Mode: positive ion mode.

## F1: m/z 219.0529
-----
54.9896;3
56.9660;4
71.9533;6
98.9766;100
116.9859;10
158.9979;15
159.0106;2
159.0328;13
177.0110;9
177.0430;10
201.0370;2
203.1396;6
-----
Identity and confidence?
Likely metal adduct ion. Eluted at 3.6 min.

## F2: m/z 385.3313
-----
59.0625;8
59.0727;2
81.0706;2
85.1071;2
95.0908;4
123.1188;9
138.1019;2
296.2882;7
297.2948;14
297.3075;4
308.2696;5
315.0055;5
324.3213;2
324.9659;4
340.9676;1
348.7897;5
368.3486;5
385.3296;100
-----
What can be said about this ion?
Fragments with one fitting formula: 138.1019 C7H12N3+, 81.0706 C6H9+. Eluted at 3.6 min.

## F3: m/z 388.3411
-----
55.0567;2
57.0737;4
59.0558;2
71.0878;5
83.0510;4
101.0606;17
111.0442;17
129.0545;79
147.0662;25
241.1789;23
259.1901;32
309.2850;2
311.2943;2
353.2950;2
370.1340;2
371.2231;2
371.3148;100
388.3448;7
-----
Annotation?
Likely Di(2-ethylhexyl) adipate, CCCCC(CC)COC(=O)CCCCC(=O)OCC(CC)CCCC (C22H42O4, [M+NH4]+). Likely class: Fatty Acyls. Eluted at 3.6 min.
Possible structures for C22H42O4 [M+NH4]+ (probability): Di(2-ethylhexyl) adipate, CCCCC(CC)COC(=O)CCCCC(=O)OCC(CC)CCCC 74%; Dioctyl adipate, CCCCCCCCOC(=O)CCCCC(=O)OCCCCCCCC 7%; other 19%
Annotated peaks: m/z 388.3448 C22H46NO4+ (precursor); m/z 371.3148 C22H43O4+ loss of NH3; m/z 259.1901 C14H27O4+ (*OC(=O)CCCCC(=O)OCC(CC)CCCC); m/z 147.0662 C6H11O4+; m/z 129.0545 C6H9O3+; m/z 111.0442 C6H7O2+; m/z 101.0606 C5H9O2+

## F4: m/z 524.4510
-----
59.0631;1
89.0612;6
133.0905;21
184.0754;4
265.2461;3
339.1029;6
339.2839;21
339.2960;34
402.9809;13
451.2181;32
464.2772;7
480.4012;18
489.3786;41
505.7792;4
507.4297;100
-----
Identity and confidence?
Best ion formula, uncertain: C28H62NO7+. This scan alone may not settle the call. Eluted at 3.6 min.

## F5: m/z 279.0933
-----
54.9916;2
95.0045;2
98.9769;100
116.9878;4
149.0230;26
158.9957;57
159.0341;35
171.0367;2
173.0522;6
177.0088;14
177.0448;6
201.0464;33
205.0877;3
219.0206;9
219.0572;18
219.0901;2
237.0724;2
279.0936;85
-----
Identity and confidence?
The ion is C18H16OP+. Much of the strong signal is not assigned to this ion. Eluted at 3.6 min.

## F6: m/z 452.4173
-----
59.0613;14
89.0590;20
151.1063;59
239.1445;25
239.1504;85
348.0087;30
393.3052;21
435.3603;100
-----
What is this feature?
Fragments with one fitting formula: 89.0590 C4H9O2+, 59.0613 C2H7N2+. Commonly read as 89.0590 (polyethylene glycol unit), though other structures fit. Eluted at 3.6 min.

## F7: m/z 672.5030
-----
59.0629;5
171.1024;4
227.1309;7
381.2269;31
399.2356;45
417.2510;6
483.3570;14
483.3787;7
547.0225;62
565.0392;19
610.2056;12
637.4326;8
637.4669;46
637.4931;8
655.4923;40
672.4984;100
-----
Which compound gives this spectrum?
Mass differences fit H2O + NH3 to 637.4669. Fragments with one fitting formula: 171.1024 C9H15O3+. Eluted at 3.7 min.

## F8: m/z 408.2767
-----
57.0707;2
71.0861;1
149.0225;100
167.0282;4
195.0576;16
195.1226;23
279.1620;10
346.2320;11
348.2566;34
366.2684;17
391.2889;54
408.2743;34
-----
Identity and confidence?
Mass differences fit C2H2O to 366.2684, C2H4O2 to 348.2566. Eluted at 3.7 min.

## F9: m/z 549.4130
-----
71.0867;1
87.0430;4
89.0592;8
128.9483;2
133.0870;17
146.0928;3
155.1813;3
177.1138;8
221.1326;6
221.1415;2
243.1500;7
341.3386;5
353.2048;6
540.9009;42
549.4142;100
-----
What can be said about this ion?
Fragments with one fitting formula: 89.0592 C4H9O2+, 87.0430 C4H7O2+. Commonly read as 89.0592 (polyethylene glycol unit), though other structures fit. Eluted at 3.7 min.

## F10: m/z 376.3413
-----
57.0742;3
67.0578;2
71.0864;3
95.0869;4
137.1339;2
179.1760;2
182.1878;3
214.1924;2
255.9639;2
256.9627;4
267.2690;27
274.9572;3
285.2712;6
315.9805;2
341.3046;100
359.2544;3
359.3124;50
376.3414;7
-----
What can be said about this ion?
Tentatively the lipid MG 18:0 (C21H42O4, [M+NH4]+). This scan alone may not settle the call. Eluted at 3.8 min.
Annotated peaks: m/z 376.3414 C21H46NO4+ (precursor); m/z 341.3046 C21H41O3+ loss of H2O + NH3; m/z 267.2690 C18H35O+

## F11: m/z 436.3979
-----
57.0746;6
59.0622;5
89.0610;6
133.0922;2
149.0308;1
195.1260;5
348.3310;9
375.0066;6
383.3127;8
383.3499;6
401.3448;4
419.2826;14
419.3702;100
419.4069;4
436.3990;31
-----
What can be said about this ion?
The ion is C24H54NO5+. This scan alone may not settle the call. Eluted at 3.8 min.

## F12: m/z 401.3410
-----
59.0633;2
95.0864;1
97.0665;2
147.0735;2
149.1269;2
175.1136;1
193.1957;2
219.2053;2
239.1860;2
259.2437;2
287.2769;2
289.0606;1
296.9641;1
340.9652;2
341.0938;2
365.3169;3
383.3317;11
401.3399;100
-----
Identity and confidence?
The ion is C27H45O2+. Eluted at 3.8 min.

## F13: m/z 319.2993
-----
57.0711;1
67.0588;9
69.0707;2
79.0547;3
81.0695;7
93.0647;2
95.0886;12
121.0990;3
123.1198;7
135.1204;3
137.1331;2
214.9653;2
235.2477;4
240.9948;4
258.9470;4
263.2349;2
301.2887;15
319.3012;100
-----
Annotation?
Best ion formula, uncertain: C22H39O+. Eluted at 3.9 min.

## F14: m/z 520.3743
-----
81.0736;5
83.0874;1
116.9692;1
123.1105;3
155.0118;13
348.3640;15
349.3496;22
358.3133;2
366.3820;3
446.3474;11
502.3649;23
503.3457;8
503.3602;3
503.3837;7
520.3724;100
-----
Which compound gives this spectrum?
The ion is C27H55NO6P+. This scan alone may not settle the call. Eluted at 4.0 min.

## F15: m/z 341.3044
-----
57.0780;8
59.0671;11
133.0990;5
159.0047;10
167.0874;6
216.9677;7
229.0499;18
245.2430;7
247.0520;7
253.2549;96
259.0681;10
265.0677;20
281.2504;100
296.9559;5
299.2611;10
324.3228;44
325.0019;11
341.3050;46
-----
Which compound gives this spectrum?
Best ion formula, uncertain: C21H41O3+. This scan alone may not settle the call. Eluted at 4.0 min.

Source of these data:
Organism or sample type: Mus musculus
Material: Sciatic Nerve
Genotype: db/m control
Health: control
Method: positive ion mode
Title: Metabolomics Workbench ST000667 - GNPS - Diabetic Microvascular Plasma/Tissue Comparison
